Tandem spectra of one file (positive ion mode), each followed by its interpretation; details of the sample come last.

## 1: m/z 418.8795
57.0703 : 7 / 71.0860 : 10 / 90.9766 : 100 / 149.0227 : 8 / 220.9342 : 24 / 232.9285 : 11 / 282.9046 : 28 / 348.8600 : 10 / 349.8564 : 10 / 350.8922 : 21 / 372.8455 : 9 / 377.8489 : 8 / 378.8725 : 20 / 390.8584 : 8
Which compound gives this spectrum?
Likely inorganic or metal-containing ion. It comes off at 34 s.

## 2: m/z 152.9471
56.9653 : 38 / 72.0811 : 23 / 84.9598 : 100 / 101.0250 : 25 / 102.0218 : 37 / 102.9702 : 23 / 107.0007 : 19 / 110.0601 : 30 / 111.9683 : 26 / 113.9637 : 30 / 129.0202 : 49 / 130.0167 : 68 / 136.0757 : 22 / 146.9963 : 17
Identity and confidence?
Not annotated. It comes off at 25 s.

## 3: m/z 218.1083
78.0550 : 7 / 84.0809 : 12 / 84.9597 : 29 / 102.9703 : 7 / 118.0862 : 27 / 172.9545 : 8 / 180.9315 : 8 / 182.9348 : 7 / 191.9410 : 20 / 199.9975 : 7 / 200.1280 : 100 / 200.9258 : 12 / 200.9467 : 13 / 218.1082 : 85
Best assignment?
No annotation. It comes off at 27 s.

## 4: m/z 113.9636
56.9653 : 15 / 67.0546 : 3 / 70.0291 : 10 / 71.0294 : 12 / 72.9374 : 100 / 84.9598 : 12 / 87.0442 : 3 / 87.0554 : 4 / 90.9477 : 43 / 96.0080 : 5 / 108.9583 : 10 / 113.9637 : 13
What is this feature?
Probably not a sample metabolite as such: iron adduct ion, FeC2H4NO+. It comes off at 41 s.

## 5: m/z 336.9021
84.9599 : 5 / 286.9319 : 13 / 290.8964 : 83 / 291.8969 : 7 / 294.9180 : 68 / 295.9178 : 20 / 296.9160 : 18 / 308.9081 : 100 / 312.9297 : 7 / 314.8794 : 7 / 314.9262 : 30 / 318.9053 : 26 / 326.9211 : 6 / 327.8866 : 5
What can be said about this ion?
Likely inorganic or metal-containing ion. It comes off at 35 s.

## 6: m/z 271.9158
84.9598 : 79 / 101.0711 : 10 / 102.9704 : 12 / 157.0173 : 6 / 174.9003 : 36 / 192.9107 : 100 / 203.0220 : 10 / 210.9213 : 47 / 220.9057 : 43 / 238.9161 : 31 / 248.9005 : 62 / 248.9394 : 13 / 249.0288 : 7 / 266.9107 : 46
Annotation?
Likely inorganic or metal-containing ion. It comes off at 38 s.

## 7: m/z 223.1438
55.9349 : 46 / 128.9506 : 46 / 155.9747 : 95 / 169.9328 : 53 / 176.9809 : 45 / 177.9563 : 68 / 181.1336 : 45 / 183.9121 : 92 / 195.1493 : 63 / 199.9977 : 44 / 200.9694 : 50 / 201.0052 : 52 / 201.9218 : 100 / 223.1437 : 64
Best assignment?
Best ion formula, uncertain: C12H19N2O2+. A better scan would help confirm this. Much of the strong signal is not assigned to this ion. It comes off at 22 s.

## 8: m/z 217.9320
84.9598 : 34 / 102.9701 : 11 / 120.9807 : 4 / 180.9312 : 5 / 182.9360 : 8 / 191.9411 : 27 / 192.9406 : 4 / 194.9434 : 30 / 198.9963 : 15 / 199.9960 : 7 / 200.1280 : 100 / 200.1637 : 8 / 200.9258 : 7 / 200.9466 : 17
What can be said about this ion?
Likely inorganic or metal-containing ion. It comes off at 40 s.

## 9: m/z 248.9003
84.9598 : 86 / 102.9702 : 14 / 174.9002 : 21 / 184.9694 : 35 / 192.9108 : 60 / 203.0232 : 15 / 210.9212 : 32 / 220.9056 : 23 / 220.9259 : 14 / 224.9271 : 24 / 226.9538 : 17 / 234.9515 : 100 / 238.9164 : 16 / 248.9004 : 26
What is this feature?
Likely inorganic or metal-containing ion. It comes off at 30 s.

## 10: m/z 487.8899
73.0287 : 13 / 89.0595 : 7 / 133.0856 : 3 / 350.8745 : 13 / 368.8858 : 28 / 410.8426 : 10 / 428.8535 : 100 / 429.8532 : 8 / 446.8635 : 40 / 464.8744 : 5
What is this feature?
Likely inorganic or metal-containing ion. It comes off at 38 s.

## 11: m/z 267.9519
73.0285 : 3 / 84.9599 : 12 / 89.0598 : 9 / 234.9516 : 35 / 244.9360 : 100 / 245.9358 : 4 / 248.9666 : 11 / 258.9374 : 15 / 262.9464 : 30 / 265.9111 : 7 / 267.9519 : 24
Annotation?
Likely inorganic or metal-containing ion. It comes off at 33 s.

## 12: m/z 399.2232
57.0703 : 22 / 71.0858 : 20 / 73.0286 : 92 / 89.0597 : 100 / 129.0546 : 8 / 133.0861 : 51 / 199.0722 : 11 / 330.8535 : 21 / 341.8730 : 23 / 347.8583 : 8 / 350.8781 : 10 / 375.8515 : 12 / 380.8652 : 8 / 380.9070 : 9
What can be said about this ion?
Best ion formula, uncertain: C17H35O10+. It comes off at 27 s.
Possible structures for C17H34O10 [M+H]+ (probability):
O=C(O)CCOCCOCCOCCOCCOCCOCCOCCO (0.36)
none of these (0.64)
Peaks:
57.0703 C4H9+
71.0858 C5H11+
73.0286 C3H5O2+
89.0597 C4H9O2+
129.0546 C6H9O3+
133.0861 C6H13O3+

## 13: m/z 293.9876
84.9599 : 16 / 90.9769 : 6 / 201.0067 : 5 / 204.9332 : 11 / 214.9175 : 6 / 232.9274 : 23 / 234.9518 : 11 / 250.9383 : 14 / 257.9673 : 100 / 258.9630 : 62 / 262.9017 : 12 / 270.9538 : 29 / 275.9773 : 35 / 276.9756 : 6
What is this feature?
Likely inorganic or metal-containing ion. It comes off at 34 s.

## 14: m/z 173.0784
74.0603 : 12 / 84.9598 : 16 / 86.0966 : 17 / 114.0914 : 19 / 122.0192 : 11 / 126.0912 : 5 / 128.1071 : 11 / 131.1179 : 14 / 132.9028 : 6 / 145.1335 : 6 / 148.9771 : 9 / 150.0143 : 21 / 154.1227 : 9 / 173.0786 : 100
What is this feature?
No confident match or formula. It comes off at 41 s.

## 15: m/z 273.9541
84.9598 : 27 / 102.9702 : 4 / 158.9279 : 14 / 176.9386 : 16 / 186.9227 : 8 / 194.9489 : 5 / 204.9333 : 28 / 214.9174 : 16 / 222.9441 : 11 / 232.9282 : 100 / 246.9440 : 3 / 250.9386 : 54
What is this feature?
Likely inorganic or metal-containing ion. It comes off at 38 s.

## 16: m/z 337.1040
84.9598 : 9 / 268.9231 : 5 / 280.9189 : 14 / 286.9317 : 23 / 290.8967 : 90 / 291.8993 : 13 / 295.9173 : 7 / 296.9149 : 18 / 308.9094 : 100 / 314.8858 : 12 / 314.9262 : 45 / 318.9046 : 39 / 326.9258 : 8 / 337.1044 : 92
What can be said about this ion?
Composition C18H18NaO5+; not identified further. This ion alone may not settle the call. Much of the strong signal is not assigned to this ion. It comes off at 23 s.

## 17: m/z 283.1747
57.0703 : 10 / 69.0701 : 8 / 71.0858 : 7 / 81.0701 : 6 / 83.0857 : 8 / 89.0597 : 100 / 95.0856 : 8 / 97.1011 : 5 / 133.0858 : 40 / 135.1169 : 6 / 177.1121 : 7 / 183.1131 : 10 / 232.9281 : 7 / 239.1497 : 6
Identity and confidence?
[M+H]+ of C12H26O7, probably Hexaethylene glycol, OCCOCCOCCOCCOCCOCCO. It comes off at 30 s.
Possible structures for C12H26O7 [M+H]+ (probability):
Hexaethylene glycol, OCCOCCOCCOCCOCCOCCO (0.79)
none of these (0.21)
Peaks:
57.0703 C4H9+
69.0701 C5H9+
71.0858 C5H11+
81.0701 C6H9+
83.0857 C6H11+
89.0597 C4H9O2+
95.0856 C7H11+
97.1011 C7H13+
133.0858 C6H13O3+
135.1169 C10H15+
177.1121 C8H17O4+
239.1497 C10H23O6+ loss of C2H4O

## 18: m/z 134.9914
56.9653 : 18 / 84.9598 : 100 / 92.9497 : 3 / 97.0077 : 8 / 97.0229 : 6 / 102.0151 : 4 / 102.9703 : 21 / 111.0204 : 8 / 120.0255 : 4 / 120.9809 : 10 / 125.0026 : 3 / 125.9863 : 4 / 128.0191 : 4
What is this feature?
Likely inorganic or metal-containing ion. A better scan would help confirm this. It comes off at 40 s.

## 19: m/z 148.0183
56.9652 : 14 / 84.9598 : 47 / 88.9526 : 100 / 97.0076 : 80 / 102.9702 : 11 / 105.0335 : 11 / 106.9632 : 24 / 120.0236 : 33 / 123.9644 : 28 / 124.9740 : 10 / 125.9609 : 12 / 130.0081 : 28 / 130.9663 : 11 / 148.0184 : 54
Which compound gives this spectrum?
Losses from the precursor: H2O to 130.0081, CO to 120.0236. It comes off at 40 s.

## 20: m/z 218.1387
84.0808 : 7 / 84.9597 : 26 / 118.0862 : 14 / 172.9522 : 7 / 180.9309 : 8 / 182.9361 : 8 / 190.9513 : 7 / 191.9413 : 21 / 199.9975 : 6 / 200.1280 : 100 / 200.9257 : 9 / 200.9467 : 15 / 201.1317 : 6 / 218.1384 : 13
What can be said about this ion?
Best ion formula, uncertain: C10H20NO4+. It comes off at 27 s.
Peaks:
84.0808 C5H10N+
118.0862 C5H12NO2+
200.1280 C10H18NO3+ loss of H2O
218.1384 precursor

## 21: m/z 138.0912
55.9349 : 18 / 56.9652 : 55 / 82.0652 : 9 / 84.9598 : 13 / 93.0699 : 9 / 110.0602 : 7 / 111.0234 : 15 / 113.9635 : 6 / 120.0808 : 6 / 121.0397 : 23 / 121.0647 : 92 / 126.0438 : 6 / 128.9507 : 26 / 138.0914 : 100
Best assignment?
Composition C8H12NO+; not identified further. It comes off at 23 s.

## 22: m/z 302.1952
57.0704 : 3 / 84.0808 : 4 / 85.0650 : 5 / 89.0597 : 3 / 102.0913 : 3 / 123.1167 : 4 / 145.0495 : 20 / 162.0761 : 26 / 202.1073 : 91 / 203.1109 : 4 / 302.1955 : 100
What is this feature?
[M+H]+ of C15H27NO5, probably CC1(C)CC(O)CC(C)(C)N1CCOC(=O)CCC(=O)O. It comes off at 30 s.
Possible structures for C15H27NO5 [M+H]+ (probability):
CC1(C)CC(O)CC(C)(C)N1CCOC(=O)CCC(=O)O (0.73)
none of these (0.27)
Peaks:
84.0808 C5H10N+ tetrahydropyridinium (piperidine type)
85.0650 C5H9O+
123.1167 C9H15+
145.0495 C6H9O4+
162.0761 C6H12NO4+
202.1073 C9H16NO4+
302.1955 precursor

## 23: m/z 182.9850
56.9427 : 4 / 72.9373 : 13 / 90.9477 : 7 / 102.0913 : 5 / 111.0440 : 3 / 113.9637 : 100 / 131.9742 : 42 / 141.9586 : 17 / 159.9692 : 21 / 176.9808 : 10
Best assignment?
Likely inorganic or metal-containing ion. It comes off at 36 s.

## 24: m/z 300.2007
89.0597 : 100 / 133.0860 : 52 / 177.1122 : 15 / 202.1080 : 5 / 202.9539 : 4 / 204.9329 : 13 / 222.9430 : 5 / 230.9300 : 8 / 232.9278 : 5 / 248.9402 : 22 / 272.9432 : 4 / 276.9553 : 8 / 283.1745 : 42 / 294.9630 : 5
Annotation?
[M+NH4]+ of C12H26O7, probably Hexaethylene glycol, OCCOCCOCCOCCOCCOCCO. It comes off at 39 s.
Possible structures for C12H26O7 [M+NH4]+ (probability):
Hexaethylene glycol, OCCOCCOCCOCCOCCOCCO (0.90)
none of these (0.10)
Peaks:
89.0597 C4H9O2+
133.0860 C6H13O3+
202.1080 C9H16NO4+ loss of C3H14O3
283.1745 C12H27O7+ loss of NH3

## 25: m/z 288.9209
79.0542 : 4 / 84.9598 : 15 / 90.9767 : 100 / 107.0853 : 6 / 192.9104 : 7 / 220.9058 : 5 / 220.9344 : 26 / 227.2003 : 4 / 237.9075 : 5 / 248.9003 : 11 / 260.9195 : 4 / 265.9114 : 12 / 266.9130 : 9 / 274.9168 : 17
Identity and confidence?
Likely inorganic or metal-containing ion. It comes off at 41 s.

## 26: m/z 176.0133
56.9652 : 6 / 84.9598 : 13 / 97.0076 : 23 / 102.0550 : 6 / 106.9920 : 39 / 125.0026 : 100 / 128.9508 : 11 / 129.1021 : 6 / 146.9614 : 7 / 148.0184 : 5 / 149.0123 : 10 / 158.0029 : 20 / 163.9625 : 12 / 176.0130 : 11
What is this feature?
Probably not a sample metabolite as such: calcium adduct ion, CaC6H6N3O+. It comes off at 41 s.

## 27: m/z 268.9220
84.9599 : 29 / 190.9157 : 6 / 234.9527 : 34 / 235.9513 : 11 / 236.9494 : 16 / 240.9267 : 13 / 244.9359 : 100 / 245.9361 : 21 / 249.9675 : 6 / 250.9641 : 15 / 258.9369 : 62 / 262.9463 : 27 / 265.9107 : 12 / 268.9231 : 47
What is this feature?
Likely inorganic or metal-containing ion. It comes off at 29 s.

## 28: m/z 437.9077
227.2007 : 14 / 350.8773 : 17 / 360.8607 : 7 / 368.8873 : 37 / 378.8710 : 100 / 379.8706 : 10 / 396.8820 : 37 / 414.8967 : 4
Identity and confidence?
Likely inorganic or metal-containing ion. It comes off at 38 s.

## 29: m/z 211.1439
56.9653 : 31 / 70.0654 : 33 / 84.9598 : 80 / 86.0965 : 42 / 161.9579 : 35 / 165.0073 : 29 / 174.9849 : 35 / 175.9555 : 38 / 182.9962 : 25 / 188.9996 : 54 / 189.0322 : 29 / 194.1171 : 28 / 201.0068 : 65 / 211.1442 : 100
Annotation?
Composition C11H19N2O2+; not identified further. Much of the strong signal is not assigned to this ion. It comes off at 31 s.

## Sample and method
Acquired on: Q Exactive
Study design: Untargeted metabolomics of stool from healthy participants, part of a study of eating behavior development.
Run type: blank
Method: C18 RP-UHPLC, Q Exactive, positive mode
Project: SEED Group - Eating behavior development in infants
